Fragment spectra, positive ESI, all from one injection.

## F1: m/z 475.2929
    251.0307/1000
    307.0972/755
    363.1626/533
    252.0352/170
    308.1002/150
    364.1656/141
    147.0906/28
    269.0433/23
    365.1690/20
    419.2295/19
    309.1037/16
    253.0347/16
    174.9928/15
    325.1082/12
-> Ion formula probably C26H35N8O+. Another ion of the same compound would help confirm this. Much of the strong signal is not assigned to this ion. RT 5.7 min.

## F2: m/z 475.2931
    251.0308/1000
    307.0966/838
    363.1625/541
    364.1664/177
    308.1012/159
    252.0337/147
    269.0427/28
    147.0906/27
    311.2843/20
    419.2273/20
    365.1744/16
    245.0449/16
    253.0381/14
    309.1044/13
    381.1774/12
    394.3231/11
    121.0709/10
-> Ion formula probably C26H35N8O+. Another ion of the same compound would help confirm this. Much of the strong signal is not assigned to this ion. RT 5.7 min.

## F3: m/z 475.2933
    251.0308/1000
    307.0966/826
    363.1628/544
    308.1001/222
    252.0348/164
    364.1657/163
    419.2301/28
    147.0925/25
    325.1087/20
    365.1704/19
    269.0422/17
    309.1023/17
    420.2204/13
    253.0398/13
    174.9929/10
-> Ion formula probably C26H35N8O+. Another ion of the same compound would help confirm this. Much of the strong signal is not assigned to this ion. RT 5.9 min.

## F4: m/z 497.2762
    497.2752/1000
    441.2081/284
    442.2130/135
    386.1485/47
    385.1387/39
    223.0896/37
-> Ion formula probably C27H37N4O5+. This scan alone may not settle the call. RT 5.9 min.

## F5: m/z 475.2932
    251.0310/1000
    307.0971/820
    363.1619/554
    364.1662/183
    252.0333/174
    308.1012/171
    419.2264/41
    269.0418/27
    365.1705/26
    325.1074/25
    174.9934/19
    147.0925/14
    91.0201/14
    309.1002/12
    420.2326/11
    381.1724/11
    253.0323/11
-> Ion formula probably C26H35N8O+. Another ion of the same compound would help confirm this. Much of the strong signal is not assigned to this ion. RT 5.9 min.

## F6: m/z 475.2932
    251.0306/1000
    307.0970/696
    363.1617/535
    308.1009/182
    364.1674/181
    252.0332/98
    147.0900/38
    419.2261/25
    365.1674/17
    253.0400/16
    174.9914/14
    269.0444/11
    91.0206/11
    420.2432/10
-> Ion formula probably C26H35N8O+. Another ion of the same compound would help confirm this. Much of the strong signal is not assigned to this ion. RT 5.9 min.

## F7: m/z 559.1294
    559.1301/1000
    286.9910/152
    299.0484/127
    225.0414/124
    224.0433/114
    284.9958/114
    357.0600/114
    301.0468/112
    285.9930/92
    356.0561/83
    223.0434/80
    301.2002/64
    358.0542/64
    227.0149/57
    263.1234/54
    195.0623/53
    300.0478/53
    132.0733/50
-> Ion formula probably C26H25ClN6NaO3S+. This scan alone may not settle the call. RT 6.2 min.
Candidates for C26H25ClN6O3S [M+Na]+, with the chance of each: N#CCCN(C1CCCC1)S(=O)(=O)c1ccc(Nc2ncc3c(n2)-c2ccc(Cl)cc2NC(=O)C3)cc1 (0.08); [C-]#[N+]CCN(C1CCCC1)S(=O)(=O)c1ccc(Nc2ncc3c(n2)-c2ccc(Cl)cc2NC(=O)C3)cc1 (0.03); not listed (0.89)

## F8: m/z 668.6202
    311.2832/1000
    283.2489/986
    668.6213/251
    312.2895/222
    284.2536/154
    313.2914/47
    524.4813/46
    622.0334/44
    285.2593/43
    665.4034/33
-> Ion formula probably C41H82NO5+. This scan alone may not settle the call. RT 6.3 min.

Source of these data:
Species named by the depositors: Skin microbe isolates
MS platform: impact HD
Study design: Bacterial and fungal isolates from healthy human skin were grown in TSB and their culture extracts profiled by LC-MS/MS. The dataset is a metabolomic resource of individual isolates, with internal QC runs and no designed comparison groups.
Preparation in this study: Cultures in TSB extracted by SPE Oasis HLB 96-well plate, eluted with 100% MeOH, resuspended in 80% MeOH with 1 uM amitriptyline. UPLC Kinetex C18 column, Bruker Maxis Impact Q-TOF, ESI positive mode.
Extract: SPE HLB, 100% MeOH elution
Material: culture extract of skin isolate
Medium: TSB
Setting: human skin isolate
Title: Human Skin Microbiome Isolates
Tags: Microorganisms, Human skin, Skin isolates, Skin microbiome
